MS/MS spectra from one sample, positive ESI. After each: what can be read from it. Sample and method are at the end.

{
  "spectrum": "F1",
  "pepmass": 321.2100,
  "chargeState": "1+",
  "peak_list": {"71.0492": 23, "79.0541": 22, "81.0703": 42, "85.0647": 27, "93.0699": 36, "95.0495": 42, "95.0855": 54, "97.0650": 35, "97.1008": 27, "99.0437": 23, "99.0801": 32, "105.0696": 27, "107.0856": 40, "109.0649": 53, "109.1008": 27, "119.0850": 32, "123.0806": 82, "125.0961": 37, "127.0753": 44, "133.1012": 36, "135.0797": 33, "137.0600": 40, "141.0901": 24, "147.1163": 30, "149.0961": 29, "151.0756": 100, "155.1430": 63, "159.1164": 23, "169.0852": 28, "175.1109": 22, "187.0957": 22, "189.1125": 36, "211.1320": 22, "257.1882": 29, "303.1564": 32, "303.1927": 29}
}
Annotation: Candidate ion formulas, none certain: C16H33O4S+ (score 0.61, explains 96%). Top candidate: [M+H]+ of C16H32O4S. Under C16H33O4S+: assigned ions: 189.1125 C9H17O4+, 187.0957 C9H15O4+, 175.1109 C12H15O+, 169.0852 C9H13O3+, 159.1164 C12H15+, 155.1430 C10H19O+, 151.0756 C9H11O2+, 149.0961 C10H13O+, 147.1163 C11H15+, 137.0600 C8H9O2+, 135.0797 C9H11O+, 127.0753 C7H11O2+, 119.0850 C9H11+, 109.1008 C8H13+, 109.0649 C7H9O+, 107.0856 C8H11+, 105.0696 C8H9+, 99.0801 C6H11O+, 99.0437 C5H7O2+, 97.1008 C7H13+, 97.0650 C6H9O+, 95.0855 C7H11+, 95.0495 C6H7O+, 93.0699 C7H9+, 85.0647 C5H9O+, 81.0703 C6H9+, 79.0541 C6H7+, 71.0492 C4H7O+. Retention 4.1 min.

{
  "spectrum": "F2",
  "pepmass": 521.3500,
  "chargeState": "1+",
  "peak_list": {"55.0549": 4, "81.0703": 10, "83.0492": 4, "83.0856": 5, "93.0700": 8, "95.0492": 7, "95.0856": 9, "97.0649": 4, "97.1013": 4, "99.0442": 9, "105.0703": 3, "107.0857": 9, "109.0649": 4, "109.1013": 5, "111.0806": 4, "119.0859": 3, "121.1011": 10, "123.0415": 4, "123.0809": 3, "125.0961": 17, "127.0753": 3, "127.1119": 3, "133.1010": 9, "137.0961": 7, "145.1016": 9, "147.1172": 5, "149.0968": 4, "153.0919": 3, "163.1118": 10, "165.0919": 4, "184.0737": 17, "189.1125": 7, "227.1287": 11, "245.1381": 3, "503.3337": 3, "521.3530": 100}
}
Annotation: Small ions: 165.0919 C10H13O2+, 153.0919 C9H13O2+, 149.0968 C10H13O+, 147.1172 C11H15+, 145.1016 C11H13+, 119.0859 C9H11+, 109.1013 C8H13+, 107.0857 C8H11+, 105.0703 C8H9+, 97.1013 C7H13+, 95.0856 C7H11+, 93.0700 C7H9+, 83.0856 C6H11+, 81.0703 C6H9+, 55.0549 C4H7+. Candidate ion formulas, none certain: C30H49O7+ (score 0.19, explains 96%). Retention 4.1 min.

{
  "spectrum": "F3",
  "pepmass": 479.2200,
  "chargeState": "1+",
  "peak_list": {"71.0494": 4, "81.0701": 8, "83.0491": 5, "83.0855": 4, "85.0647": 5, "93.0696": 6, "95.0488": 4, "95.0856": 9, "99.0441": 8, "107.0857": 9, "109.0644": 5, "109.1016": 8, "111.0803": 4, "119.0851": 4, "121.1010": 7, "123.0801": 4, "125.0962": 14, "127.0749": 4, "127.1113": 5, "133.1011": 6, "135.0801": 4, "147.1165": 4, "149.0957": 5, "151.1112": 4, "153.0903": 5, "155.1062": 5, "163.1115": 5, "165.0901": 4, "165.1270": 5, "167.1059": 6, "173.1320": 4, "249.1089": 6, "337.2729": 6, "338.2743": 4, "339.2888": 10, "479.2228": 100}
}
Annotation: Small ions: 173.1320 C13H17+, 147.1165 C11H15+, 119.0851 C9H11+, 109.1016 C8H13+, 107.0857 C8H11+, 95.0856 C7H11+, 93.0696 C7H9+, 83.0855 C6H11+, 81.0701 C6H9+. Retention 4.2 min.

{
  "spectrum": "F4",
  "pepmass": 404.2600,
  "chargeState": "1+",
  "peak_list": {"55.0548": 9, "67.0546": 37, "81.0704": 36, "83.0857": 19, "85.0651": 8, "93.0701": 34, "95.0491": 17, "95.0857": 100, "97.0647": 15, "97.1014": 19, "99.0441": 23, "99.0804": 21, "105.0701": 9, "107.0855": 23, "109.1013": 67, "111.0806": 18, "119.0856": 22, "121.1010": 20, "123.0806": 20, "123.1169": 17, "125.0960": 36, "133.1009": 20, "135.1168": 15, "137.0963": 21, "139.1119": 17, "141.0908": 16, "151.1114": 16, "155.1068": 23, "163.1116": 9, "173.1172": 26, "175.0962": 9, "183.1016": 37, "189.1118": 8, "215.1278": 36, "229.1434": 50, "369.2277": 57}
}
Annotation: Small ions: 135.1168 C10H15+, 123.1169 C9H15+, 119.0856 C9H11+, 109.1013 C8H13+, 107.0855 C8H11+, 105.0701 C8H9+, 97.1014 C7H13+, 95.0857 C7H11+, 93.0701 C7H9+, 83.0857 C6H11+, 81.0704 C6H9+, 67.0546 C5H7+, 55.0548 C4H7+. Retention 4.3 min.

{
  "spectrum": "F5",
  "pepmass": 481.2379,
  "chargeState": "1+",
  "peak_list": {"55.0546": [4, "C4H7+"], "67.0545": [4, "C5H7+"], "69.0701": [6, "C5H9+"], "71.0493": [4, "C4H7O+"], "81.0701": [10, "C6H9+"], "83.0855": [8, "C6H11+"], "93.0697": [7, "C7H9+"], "95.0488": [4, "C6H7O+"], "95.0856": [13, "C7H11+"], "97.0645": [4, "C6H9O+"], "97.1009": [6, "C7H13+"], "99.0436": [6, "C5H7O2+"], "107.0856": [8, "C8H11+"], "109.0646": [5, "C7H9O+"], "109.1012": [7, "C8H13+"], "111.0799": [4, "C7H11O+"], "121.1011": 7, "123.0803": 5, "123.1165": [4, "C9H15+"], "125.0964": 7, "127.0749": [4, "C7H11O2+"], "127.1115": [5, "C8H15O+"], "133.1006": 5, "135.1164": [4, "C10H15+"], "145.1004": [4, "C11H13+"], "147.1165": [5, "C11H15+"], "149.0961": [7, "C10H13O+"], "153.0905": [5, "C9H13O2+"], "165.0905": [4, "C10H13O2+"], "165.1275": [4, "C11H17O+"], "167.1068": [6, "C10H15O2+"], "173.1318": [4, "C13H17+"], "339.2900": 43, "340.2932": 17, "447.3441": 4, "481.2384": [100, "C23H38NaO9+ (precursor)"]}
}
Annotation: Tentative composition C23H38NaO9+. Another ion of the same compound would help confirm this. Confidence 0.69. Retention 4.4 min.

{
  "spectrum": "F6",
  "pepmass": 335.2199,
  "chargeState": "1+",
  "peak_list": {"67.0546": [6, "C5H7+"], "69.0703": [6, "C5H9+"], "71.0494": [5, "C4H7O+"], "81.0703": [11, "C6H9+"], "83.0858": [6, "C6H11+"], "85.0649": [6, "C5H9O+"], "93.0701": [7, "C7H9+"], "95.0857": [12, "C7H11+"], "97.1013": [6, "C7H13+"], "99.0806": [5, "C6H11O+"], "105.0700": [6, "C8H9+"], "107.0857": [8, "C8H11+"], "109.1014": [14, "C8H13+"], "111.0805": [5, "C7H11O+"], "119.0857": [5, "C9H11+"], "121.1013": 6, "123.0807": 6, "123.1169": [9, "C9H15+"], "125.0962": 8, "133.1013": 8, "135.1169": [5, "C10H15+"], "137.0961": [6, "C9H13O+"], "145.1014": [5, "C11H13+"], "147.1164": [7, "C11H15+"], "151.1120": [7, "C10H15O+"], "159.1169": [5, "C12H15+"], "163.1120": [6, "C11H15O+"], "173.1328": [5, "C13H17+"], "189.1123": [6, "C9H17O4+"], "193.1225": [4, "C12H17O2+"], "255.2108": [20, "C19H27+ loss of CH4O4"], "273.2212": [36, "C19H29O+ loss of CH2O3"], "301.2169": 21, "317.2107": [6, "C20H29O3+ loss of H2O"], "319.2267": 41, "335.2198": [100, "C20H31O4+ (precursor)"]}
}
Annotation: C20H31O4+; most likely C20H30O4 as [M+H]+. No structure assigned. This scan alone may not settle the call. Confidence 0.83. Retention 4.4 min.
Ranked candidates for C20H30O4 [M+H]+: C=CC1(C)CC(O)C2(CCC3C(C)(C(=O)O)CCCC3(C)C2=O)C1 (11%); CC1(C(=O)O)CCCC2(C)C3CCC4CC3(CCC12)CC4C(=O)O (4%); CC(C)C1=CC23CCC4C(C)(C(=O)O)CCCC4(C)C2CC1OO3 (4%); CC1C(=O)C23CCC4C(C)(C(=O)O)CCCC4(C)C2(O)CCC1C3 (3%); Agathic acid, C=C1CCC2C(C)(C(=O)O)CCCC2(C)C1CCC(C)=CC(=O)O (3%); other (75%)

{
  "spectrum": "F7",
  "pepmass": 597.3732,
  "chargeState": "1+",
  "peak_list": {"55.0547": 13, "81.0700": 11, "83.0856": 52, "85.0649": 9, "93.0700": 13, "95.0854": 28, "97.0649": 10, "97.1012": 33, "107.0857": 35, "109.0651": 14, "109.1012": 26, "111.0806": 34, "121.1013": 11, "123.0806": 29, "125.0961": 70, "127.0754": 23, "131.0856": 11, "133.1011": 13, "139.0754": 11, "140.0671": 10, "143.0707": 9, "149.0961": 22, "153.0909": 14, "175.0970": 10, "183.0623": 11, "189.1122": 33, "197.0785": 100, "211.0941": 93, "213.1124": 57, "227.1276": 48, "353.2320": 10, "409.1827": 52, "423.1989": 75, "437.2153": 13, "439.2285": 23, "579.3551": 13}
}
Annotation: Small ions: 143.0707 C7H11O3+, 131.0856 C10H11+, 109.1012 C8H13+, 107.0857 C8H11+, 97.1012 C7H13+, 95.0854 C7H11+, 93.0700 C7H9+, 83.0856 C6H11+, 81.0700 C6H9+, 55.0547 C4H7+. Retention 4.5 min.

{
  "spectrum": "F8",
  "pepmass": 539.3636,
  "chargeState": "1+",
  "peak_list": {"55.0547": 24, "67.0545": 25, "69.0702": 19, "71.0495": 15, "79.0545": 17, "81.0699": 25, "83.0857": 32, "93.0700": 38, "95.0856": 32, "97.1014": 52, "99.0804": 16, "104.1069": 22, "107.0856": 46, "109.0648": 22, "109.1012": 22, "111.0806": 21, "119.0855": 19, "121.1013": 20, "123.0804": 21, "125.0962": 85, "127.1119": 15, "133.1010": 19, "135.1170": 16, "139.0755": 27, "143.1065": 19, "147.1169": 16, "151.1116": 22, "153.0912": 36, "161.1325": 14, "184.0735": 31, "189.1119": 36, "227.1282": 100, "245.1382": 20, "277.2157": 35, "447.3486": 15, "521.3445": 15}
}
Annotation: Small ions: 161.1325 C12H17+, 147.1169 C11H15+, 135.1170 C10H15+, 119.0855 C9H11+, 109.1012 C8H13+, 107.0856 C8H11+, 104.1069 C5H14NO+, 97.1014 C7H13+, 95.0856 C7H11+, 93.0700 C7H9+, 83.0857 C6H11+, 81.0699 C6H9+, 79.0545 C6H7+, 71.0495 C4H7O+, 69.0702 C5H9+, 67.0545 C5H7+, 55.0547 C4H7+. Retention 4.5 min.

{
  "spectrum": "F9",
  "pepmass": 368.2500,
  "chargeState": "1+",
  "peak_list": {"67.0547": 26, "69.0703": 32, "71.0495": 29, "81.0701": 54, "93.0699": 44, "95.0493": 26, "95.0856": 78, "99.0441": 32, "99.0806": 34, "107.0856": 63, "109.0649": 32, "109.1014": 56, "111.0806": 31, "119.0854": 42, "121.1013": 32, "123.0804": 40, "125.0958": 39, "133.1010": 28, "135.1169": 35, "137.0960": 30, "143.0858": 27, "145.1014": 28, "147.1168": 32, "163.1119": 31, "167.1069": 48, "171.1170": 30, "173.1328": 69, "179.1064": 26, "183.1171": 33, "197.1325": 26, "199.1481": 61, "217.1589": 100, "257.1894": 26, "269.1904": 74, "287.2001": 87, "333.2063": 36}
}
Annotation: Small ions: 147.1168 C11H15+, 145.1014 C11H13+, 143.0858 C11H11+, 135.1169 C10H15+, 119.0854 C9H11+, 109.1014 C8H13+, 107.0856 C8H11+, 95.0856 C7H11+, 93.0699 C7H9+, 81.0701 C6H9+, 71.0495 C4H7O+, 69.0703 C5H9+, 67.0547 C5H7+. Retention 4.5 min.

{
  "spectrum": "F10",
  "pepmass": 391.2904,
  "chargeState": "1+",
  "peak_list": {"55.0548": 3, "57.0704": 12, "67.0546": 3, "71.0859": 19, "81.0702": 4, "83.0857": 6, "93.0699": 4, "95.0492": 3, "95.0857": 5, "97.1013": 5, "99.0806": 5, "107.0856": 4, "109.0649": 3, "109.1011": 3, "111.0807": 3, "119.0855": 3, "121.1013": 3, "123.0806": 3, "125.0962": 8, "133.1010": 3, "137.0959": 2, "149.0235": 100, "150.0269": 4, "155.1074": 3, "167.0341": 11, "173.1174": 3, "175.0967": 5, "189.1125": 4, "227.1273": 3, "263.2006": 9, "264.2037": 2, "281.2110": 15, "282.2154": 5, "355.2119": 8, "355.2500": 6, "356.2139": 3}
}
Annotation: Small ions: 95.0857 C7H11+, 83.0857 C6H11+, 71.0859 C5H11+, 57.0704 C4H9+. Retention 4.6 min.

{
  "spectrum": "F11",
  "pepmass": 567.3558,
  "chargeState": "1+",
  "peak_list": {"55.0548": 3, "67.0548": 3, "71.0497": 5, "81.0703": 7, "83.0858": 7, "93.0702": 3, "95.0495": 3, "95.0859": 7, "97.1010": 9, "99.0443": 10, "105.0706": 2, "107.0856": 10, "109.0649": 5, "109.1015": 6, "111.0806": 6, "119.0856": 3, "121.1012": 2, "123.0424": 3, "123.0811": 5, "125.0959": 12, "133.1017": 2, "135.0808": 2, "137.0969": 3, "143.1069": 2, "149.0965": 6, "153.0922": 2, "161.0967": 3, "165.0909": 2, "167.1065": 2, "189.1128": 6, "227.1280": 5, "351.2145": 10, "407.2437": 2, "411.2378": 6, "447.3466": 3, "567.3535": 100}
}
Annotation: Small ions: 149.0965 C10H13O+, 137.0969 C9H13O+, 135.0808 C9H11O+, 119.0856 C9H11+, 109.1015 C8H13+, 107.0856 C8H11+, 105.0706 C8H9+, 97.1010 C7H13+, 95.0859 C7H11+, 95.0495 C6H7O+, 93.0702 C7H9+, 83.0858 C6H11+, 81.0703 C6H9+, 71.0497 C4H7O+, 67.0548 C5H7+, 55.0548 C4H7+. Candidate ion formulas, none certain: C31H51O9+ (score 0.11, explains 94%). Retention 4.6 min.

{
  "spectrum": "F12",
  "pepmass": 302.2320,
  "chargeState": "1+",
  "peak_list": {"57.0704": [10, "C4H9+"], "60.0449": [12, "C2H6NO+"], "67.0547": [15, "C5H7+"], "69.0703": [16, "C5H9+"], "71.0859": [24, "C5H11+"], "81.0701": [33, "C6H9+"], "83.0494": [12, "C5H7O+"], "83.0859": [17, "C6H11+"], "85.0650": [11, "C5H9O+"], "93.0701": [16, "C7H9+"], "95.0856": [40, "C7H11+"], "97.0649": [22, "C6H9O+"], "97.1013": [13, "C7H13+"], "99.0803": [22, "C6H11O+"], "105.0701": [12, "C8H9+"], "107.0855": [17, "C8H11+"], "109.1014": [27, "C8H13+"], "113.0961": [14, "C7H13O+"], "119.0855": [11, "C9H11+"], "121.1013": 11, "123.0807": 25, "123.1168": [18, "C9H15+"], "125.0962": 12, "127.0756": [29, "C7H11O2+"], "133.1010": 18, "135.1169": [13, "C10H15+"], "137.0963": [14, "C9H13O+"], "141.0911": [35, "C8H13O2+"], "147.1173": [17, "C11H15+"], "151.1120": [21, "C10H15O+"], "155.1063": [11, "C9H15O2+"], "203.1800": 10, "239.2008": 16, "249.1841": 21, "267.1954": 100, "284.2949": 10}
}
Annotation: Tentative composition C14H33NNaO4+. Another ion of the same compound would help confirm this. Confidence 0.77. Retention 4.7 min.

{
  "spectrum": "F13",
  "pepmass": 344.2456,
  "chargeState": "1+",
  "peak_list": {"55.0548": [8, "C4H7+"], "57.0704": [32, "C4H9+"], "67.0547": [11, "C5H7+"], "69.0703": [24, "C5H9+"], "71.0858": [7, "C5H11+"], "79.0543": [13, "C6H7+"], "81.0701": [41, "C6H9+"], "83.0494": [7, "C5H7O+"], "83.0855": [7, "C6H11+"], "85.0286": [11, "C4H5O2+"], "93.0700": [24, "C7H9+"], "95.0856": [33, "C7H11+"], "97.0648": [12, "C6H9O+"], "97.1013": [9, "C7H13+"], "99.0806": [11, "C6H11O+"], "107.0858": [10, "C8H11+"], "109.1012": [18, "C8H13+"], "111.0807": [7, "C7H11O+"], "119.0854": [10, "C9H11+"], "121.1013": 86, "123.0807": 8, "125.0962": 16, "127.1118": [15, "C8H15O+"], "132.0448": 8, "133.1012": 7, "137.0962": [8, "C9H13O+"], "139.1118": [100, "C9H15O+"], "141.0911": [24, "C8H13O2+"], "143.0704": [30, "C7H11O3+"], "155.1062": [7, "C9H15O2+"], "184.0730": [11, "C9H12O4+•"], "193.1223": 10, "264.2684": 8, "273.1849": [7, "C18H25O2+ loss of H9NO3"], "291.1953": [24, "C18H27O3+ loss of 2 H2O + NH3"], "309.2059": [17, "C18H29O4+ loss of H2O + NH3"]}
}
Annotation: C18H34NO5+; most likely C18H30O5 as [M+NH4]+. No structure assigned. Confidence 0.80. Retention 4.8 min.

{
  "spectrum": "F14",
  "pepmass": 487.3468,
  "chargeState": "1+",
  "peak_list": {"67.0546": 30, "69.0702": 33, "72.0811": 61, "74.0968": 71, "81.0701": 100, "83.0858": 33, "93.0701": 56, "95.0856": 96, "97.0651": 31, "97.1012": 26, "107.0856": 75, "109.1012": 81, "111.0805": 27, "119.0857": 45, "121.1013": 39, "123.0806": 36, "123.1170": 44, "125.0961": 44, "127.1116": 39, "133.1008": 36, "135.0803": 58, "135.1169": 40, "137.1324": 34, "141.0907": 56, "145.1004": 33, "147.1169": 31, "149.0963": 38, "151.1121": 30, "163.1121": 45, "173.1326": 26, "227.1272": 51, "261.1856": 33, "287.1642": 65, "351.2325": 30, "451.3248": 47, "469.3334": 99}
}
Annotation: Precursor loses 2 H2O to 451.3248. Small ions: 173.1326 C13H17+, 151.1121 C10H15O+, 147.1169 C11H15+, 137.1324 C10H17+, 135.1169 C10H15+, 123.1170 C9H15+, 119.0857 C9H11+, 109.1012 C8H13+, 107.0856 C8H11+, 97.1012 C7H13+, 97.0651 C6H9O+, 95.0856 C7H11+, 93.0701 C7H9+, 83.0858 C6H11+, 81.0701 C6H9+, 74.0968 C4H12N+, 72.0811 C4H10N+, 69.0702 C5H9+, 67.0546 C5H7+. Retention 4.8 min.

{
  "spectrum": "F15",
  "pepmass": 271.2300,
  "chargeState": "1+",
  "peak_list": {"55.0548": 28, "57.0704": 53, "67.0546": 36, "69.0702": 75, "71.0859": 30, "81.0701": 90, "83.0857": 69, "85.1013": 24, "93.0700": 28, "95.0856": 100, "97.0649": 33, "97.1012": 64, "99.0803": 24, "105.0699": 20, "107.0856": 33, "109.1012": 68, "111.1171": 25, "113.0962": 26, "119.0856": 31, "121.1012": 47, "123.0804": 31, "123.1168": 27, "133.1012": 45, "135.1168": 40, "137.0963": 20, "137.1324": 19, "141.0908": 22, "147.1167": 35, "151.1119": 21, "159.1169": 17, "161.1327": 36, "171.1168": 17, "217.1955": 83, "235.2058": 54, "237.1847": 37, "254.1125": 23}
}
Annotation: Small ions: 71.0859 C5H11+, 69.0702 C5H9+, 67.0546 C5H7+, 57.0704 C4H9+, 55.0548 C4H7+. Retention 5.0 min.

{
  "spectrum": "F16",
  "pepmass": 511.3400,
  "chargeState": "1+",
  "peak_list": {"55.0547": [7, "C4H7+"], "67.0546": [9, "C5H7+"], "69.0703": [10, "C5H9+"], "71.0495": [8, "C4H7O+"], "71.0859": [8, "C5H11+"], "81.0701": [15, "C6H9+"], "83.0856": [9, "C6H11+"], "85.0651": [7, "C5H9O+"], "93.0699": [15, "C7H9+"], "95.0490": [6, "C6H7O+"], "95.0856": [18, "C7H11+"], "97.1014": [7, "C7H13+"], "99.0441": [13, "C5H7O2+"], "99.0805": [7, "C6H11O+"], "105.0703": [6, "C8H9+"], "107.0855": [16, "C8H11+"], "109.0648": [8, "C7H9O+"], "109.1013": [17, "C8H13+"], "111.0806": [8, "C7H11O+"], "119.0856": [9, "C9H11+"], "121.1013": 11, "123.0806": 10, "125.0962": 19, "127.1119": [9, "C8H15O+"], "133.1008": 9, "137.0963": [8, "C9H13O+"], "147.1171": [8, "C11H15+"], "149.0966": [7, "C10H13O+"], "151.1119": [9, "C10H15O+"], "159.1170": [6, "C12H15+"], "163.1121": [8, "C11H15O+"], "165.0911": [9, "C10H13O2+"], "165.1281": [7, "C11H17O+"], "223.1330": [6, "C13H19O3+"], "447.3488": [7, "C28H47O4+ loss of C2HNaO"], "511.3406": [100, "C30H48NaO5+ (precursor)"]}
}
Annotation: Tentative composition C30H48NaO5+. Confidence 0.62. Retention 5.1 min.

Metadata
Species: Homo sapiens
MS platform: Q Exactive
Clinical group: healthy
Material: nasal cavity
Extract: ethanol-water (9:1)
Method: C18 positive ESI, Q Exactive
Study: Amerindians UrbanizationGradient
Tags: feces, urine, skin, urban
